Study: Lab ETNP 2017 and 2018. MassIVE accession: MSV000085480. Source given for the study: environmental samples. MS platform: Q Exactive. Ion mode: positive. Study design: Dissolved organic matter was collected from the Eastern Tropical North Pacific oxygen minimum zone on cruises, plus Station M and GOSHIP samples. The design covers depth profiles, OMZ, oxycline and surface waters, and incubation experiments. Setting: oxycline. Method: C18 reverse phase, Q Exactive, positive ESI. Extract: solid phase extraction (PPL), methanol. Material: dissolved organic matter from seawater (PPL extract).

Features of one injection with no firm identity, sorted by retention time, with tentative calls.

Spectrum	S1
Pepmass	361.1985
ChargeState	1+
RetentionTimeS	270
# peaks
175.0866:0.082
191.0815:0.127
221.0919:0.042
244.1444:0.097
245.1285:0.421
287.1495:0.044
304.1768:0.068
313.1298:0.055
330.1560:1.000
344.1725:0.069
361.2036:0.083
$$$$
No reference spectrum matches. Ranked ion formulas (unconfirmed): C16H29N2O7+ 0.14. Precursor loses CH5N to 330.1560.

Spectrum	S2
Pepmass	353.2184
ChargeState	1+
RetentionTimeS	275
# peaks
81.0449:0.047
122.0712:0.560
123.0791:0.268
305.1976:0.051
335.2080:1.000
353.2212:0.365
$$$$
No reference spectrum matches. Ranked ion formulas (unconfirmed): C17H29N4O4+ 0.86. If right, neutral C17H28N4O4, [M+H]+. Under C17H29N4O4+: assigned ions: 335.2080 C17H27N4O3+, 305.1976 C16H25N4O2+, 122.0712 C6H8N3+, 81.0449 C4H5N2+. Precursor loses H2O to 335.2080.

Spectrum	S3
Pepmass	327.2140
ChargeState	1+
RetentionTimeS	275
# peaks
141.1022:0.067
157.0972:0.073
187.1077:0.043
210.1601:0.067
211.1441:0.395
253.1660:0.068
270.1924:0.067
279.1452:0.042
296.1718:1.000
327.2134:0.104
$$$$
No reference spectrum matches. No confident formula. Precursor loses CH5N to 296.1718.

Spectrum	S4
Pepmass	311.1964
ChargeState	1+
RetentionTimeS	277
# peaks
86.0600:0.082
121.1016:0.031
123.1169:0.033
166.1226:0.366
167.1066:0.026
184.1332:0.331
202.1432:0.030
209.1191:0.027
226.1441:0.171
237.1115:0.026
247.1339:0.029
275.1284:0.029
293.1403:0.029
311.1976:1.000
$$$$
Ion formula probably C16H27N2O4+.
Peaks:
  311.1976 = precursor
  247.1339 = C15H19O3+
  237.1115 = C13H17O4+
  226.1441 = C12H20NO3+
  202.1432 = C10H20NO3+
  184.1332 = C10H18NO2+
  167.1066 = C10H15O2+
  166.1226 = C10H16NO+
  123.1169 = C9H15+
  121.1016 = C9H13+
  86.0600 = C4H8NO+

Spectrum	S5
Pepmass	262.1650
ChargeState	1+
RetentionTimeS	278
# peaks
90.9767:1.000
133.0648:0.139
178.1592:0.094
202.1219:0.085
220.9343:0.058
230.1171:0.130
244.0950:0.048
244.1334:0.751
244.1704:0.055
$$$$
Ion formula probably C12H24NO5+. This ion alone may not settle the call.

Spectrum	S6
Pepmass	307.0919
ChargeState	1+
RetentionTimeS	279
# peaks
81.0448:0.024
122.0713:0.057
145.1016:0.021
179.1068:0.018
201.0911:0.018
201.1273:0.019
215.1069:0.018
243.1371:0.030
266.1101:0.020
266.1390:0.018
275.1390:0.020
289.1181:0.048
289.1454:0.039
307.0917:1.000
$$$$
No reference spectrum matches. No confident formula. Low-mass fragments fit 122.0713 C6H8N3+, 81.0448 C4H5N2+.

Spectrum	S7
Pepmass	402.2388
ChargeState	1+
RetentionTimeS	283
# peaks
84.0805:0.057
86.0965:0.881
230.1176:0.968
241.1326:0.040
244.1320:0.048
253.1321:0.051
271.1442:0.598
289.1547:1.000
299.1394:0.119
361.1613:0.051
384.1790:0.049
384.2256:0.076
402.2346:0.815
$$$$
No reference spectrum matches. Ranked ion formulas (unconfirmed): C22H32N3O4+ 0.76. If right, neutral C22H31N3O4, [M+H]+. Under C22H32N3O4+: peaks explained: 299.1394 C17H19N2O3+, 289.1547 C16H21N2O3+, 271.1442 C16H19N2O2+, 244.1320 C15H18NO2+, 241.1326 C15H17N2O+, 230.1176 C14H16NO2+, 86.0965 C5H12N+, 84.0805 C5H10N+.

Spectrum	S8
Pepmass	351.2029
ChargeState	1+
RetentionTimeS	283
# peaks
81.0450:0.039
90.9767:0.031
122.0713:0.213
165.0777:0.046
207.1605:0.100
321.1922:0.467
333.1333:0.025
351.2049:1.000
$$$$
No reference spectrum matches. Ranked ion formulas (unconfirmed): C17H27N4O4+ 0.18. Precursor loses CH2O to 321.1922. Low-mass fragments fit 122.0713 C6H8N3+, 81.0450 C4H5N2+.

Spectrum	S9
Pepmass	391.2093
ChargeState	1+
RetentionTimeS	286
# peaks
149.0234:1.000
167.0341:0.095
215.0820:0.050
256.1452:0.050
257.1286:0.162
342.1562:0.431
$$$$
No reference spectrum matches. No confident formula.

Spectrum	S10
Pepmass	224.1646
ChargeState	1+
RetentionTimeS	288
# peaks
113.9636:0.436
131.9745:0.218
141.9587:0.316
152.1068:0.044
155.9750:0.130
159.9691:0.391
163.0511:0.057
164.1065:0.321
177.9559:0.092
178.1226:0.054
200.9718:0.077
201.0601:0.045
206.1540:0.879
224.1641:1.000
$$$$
Ion formula probably C13H22NO2+. This ion alone may not settle the call.

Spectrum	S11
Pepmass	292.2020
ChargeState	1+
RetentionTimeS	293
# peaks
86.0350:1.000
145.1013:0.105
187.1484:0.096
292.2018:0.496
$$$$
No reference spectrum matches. Ranked ion formulas (unconfirmed): C16H26N3O2+ 0.87. If right, neutral C16H25N3O2, [M+H]+. Under C16H26N3O2+: main product ions: 187.1484 C14H19+, 145.1013 C11H13+.

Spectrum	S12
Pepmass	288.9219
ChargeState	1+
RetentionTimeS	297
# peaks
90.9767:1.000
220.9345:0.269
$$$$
Likely inorganic or metal-containing ion.

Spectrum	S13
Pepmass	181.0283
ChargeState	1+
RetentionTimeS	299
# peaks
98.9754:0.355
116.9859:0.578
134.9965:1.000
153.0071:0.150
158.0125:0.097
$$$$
Likely calcium adduct ion: CaC6H9N2O2+.

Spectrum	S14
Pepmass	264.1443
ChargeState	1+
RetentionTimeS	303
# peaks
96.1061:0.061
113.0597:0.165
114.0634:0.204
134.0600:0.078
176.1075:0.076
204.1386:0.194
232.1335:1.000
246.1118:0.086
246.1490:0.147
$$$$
Ion formula probably C11H22NO6+. This spectrum alone may not be enough to confirm it.

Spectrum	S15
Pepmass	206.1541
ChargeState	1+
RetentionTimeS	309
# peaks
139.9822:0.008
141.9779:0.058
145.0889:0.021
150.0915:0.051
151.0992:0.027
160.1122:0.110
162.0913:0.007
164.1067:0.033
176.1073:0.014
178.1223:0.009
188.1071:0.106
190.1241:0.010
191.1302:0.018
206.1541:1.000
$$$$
Ion formula probably C13H20NO+.
Peaks:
  206.1541 = precursor
  191.1302 = C12H17NO+•
  178.1223 = C11H16NO+
  176.1073 = C11H14NO+
  164.1067 = C10H14NO+
  162.0913 = C10H12NO+
  160.1122 = C11H14N+
  151.0992 = C9H13NO+•
  150.0915 = C9H12NO+
  145.0889 = C10H11N+•

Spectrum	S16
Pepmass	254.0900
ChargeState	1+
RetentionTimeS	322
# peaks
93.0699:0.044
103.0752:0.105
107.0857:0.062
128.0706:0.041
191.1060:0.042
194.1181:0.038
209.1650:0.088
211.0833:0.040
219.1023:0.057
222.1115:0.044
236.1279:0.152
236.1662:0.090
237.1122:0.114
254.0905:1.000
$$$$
Composition C12H13N3NaO2+; not identified further. This ion alone may not settle the call.

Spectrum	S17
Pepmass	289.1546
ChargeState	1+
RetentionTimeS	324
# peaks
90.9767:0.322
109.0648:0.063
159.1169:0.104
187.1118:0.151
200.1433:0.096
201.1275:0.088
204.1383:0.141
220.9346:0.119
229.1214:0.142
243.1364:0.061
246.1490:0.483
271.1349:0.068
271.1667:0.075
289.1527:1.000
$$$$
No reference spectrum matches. No confident formula. Precursor loses HNCO to 246.1490. Low-mass fragments fit 159.1169 C12H15+, 109.0648 C7H9O+.

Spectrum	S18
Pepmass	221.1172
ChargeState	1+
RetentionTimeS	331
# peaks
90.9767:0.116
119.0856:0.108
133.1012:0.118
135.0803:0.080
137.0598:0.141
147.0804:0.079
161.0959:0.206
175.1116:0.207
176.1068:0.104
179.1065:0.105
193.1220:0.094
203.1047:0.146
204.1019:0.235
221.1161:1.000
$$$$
Composition C13H17O3+; not identified further.
Peaks:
  221.1161 = precursor
  193.1220 = C12H17O2+
  179.1065 = C11H15O2+
  175.1116 = C12H15O+
  161.0959 = C11H13O+
  147.0804 = C10H11O+
  137.0598 = C8H9O2+
  135.0803 = C9H11O+
  133.1012 = C10H13+
  119.0856 = C9H11+

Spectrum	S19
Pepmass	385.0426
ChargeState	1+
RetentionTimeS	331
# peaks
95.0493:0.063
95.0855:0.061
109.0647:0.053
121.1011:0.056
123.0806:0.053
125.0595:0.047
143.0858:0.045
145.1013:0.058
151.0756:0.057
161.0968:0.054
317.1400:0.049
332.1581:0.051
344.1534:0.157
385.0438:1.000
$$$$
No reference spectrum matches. No confident formula. Low-mass fragments fit 145.1013 C11H13+, 143.0858 C11H11+, 123.0806 C8H11O+, 121.1011 C9H13+, 95.0855 C7H11+, 95.0493 C6H7O+.

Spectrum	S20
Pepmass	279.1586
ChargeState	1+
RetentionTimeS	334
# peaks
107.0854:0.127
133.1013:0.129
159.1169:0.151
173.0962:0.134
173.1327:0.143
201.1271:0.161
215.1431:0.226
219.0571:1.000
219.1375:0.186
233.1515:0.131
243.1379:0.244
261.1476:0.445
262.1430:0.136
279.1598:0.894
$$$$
Composition C16H23O4+; not identified further. This ion alone may not settle the call.
Peaks:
  279.1598 = precursor
  261.1476 = C16H21O3+
  243.1379 = C16H19O2+
  219.1375 = C14H19O2+
  215.1431 = C15H19O+
  201.1271 = C14H17O+
  173.1327 = C13H17+
  173.0962 = C12H13O+
  159.1169 = C12H15+
  133.1013 = C10H13+
  107.0854 = C8H11+

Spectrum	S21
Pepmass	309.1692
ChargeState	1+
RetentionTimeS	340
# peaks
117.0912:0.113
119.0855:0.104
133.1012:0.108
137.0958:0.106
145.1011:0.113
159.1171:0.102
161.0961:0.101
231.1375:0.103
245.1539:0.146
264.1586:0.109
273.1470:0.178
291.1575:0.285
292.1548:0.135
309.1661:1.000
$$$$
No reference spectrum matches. No confident formula. Precursor loses CH2O2 + H2O to 245.1539. Low-mass fragments fit 159.1171 C12H15+, 145.1011 C11H13+, 133.1012 C10H13+, 119.0855 C9H11+, 117.0912 C6H13O2+.

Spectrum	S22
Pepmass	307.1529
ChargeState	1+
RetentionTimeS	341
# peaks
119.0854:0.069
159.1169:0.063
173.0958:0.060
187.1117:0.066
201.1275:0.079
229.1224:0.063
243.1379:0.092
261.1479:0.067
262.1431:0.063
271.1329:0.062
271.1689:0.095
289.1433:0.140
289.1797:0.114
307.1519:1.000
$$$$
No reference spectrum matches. No confident formula. Precursor loses H2O to 289.1433, 2 H2O to 271.1329, CH2O2 to 261.1479, CH2O2 + H2O to 243.1379. Low-mass fragments fit 159.1169 C12H15+, 119.0854 C9H11+.

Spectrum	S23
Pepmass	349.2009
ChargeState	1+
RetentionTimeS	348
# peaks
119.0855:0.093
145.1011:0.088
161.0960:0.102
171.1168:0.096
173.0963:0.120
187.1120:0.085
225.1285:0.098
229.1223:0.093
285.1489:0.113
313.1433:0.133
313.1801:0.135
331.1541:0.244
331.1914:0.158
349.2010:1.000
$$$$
Likely formula C20H28O5 ([M+H]+, ion C20H29O5+).
Peaks:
  349.2010 = precursor
  331.1914 = C20H27O4+
  313.1801 = C20H25O3+
  285.1489 = C18H21O3+
  229.1223 = C15H17O2+
  187.1120 = C13H15O+
  173.0963 = C12H13O+
  171.1168 = C13H15+
  161.0960 = C11H13O+
  145.1011 = C11H13+
  119.0855 = C9H11+

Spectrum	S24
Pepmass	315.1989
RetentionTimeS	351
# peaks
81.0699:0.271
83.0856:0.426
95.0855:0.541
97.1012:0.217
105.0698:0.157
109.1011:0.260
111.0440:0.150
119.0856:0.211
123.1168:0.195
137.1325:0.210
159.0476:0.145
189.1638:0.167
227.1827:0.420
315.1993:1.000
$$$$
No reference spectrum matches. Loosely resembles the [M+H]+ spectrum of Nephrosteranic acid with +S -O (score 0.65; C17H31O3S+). Ranked ion formulas (unconfirmed): C17H31O3S+ 0.55. Under C17H31O3S+: assigned ions: 227.1827 C14H27S+, 189.1638 C14H21+, 159.0476 C7H11O2S+, 137.1325 C10H17+, 123.1168 C9H15+, 119.0856 C9H11+, 111.0440 C6H7O2+, 109.1011 C8H13+, 105.0698 C8H9+, 97.1012 C7H13+, 95.0855 C7H11+, 83.0856 C6H11+, 81.0699 C6H9+.

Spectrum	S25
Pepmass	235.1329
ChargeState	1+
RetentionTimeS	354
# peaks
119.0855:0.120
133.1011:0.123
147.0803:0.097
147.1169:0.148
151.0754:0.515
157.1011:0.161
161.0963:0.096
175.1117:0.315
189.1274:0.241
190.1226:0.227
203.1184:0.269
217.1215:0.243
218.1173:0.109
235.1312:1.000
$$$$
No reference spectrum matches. No confident formula. Precursor loses H2O to 217.1215, CH2O2 to 189.1274, C2H4O2 to 175.1117. Low-mass fragments fit 157.1011 C12H13+, 147.1169 C11H15+, 133.1011 C10H13+, 119.0855 C9H11+.

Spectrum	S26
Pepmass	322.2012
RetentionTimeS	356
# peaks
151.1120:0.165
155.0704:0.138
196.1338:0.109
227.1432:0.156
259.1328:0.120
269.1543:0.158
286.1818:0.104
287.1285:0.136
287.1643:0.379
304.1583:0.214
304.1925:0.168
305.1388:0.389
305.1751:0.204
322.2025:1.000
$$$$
Composition C18H28NO4+; not identified further.
Peaks:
  322.2025 = precursor
  305.1751 = C18H25O4+
  287.1643 = C18H23O3+
  269.1543 = C18H21O2+
  259.1328 = C16H19O3+
  227.1432 = C16H19O+
  196.1338 = C11H18NO2+
  155.0704 = C8H11O3+
  151.1120 = C10H15O+

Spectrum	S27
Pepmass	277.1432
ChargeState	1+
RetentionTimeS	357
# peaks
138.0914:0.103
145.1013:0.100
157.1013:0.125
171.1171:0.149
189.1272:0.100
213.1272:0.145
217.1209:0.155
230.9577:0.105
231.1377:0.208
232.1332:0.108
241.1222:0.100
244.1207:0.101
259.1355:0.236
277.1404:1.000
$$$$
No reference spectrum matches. No confident formula. Precursor loses 2 H2O to 241.1222, CH2O2 to 231.1377, CH2O2 + H2O to 213.1272, C5H8O4 to 145.1013. Low-mass fragments fit 171.1171 C13H15+, 157.1013 C12H13+, 145.1013 C11H13+, 138.0914 C8H12NO+.

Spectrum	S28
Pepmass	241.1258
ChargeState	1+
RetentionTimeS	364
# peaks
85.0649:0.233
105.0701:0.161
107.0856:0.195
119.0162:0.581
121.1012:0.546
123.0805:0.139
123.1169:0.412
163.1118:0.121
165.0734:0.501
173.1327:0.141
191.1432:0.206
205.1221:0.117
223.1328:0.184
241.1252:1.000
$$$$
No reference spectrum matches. Ranked ion formulas (unconfirmed): C13H21O2S+ 0.87. Under C13H21O2S+: fragment formulas: 205.1221 C13H17O2+, 191.1432 C13H19O+, 173.1327 C13H17+, 165.0734 C10H13S+, 163.1118 C11H15O+, 123.1169 C9H15+, 123.0805 C8H11O+, 121.1012 C9H13+, 119.0162 C4H7O2S+, 107.0856 C8H11+, 105.0701 C8H9+, 85.0649 C5H9O+.

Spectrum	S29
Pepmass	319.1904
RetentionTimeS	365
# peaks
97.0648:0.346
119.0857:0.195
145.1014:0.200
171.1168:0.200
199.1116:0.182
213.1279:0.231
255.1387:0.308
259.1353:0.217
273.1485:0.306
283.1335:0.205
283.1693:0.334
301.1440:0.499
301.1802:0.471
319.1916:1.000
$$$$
Composition C19H27O4+; not identified further.
Peaks:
  319.1916 = precursor
  301.1802 = C19H25O3+
  283.1693 = C19H23O2+
  273.1485 = C17H21O3+
  255.1387 = C17H19O2+
  213.1279 = C15H17O+
  199.1116 = C14H15O+
  171.1168 = C13H15+
  145.1014 = C11H13+
  119.0857 = C9H11+
  97.0648 = C6H9O+
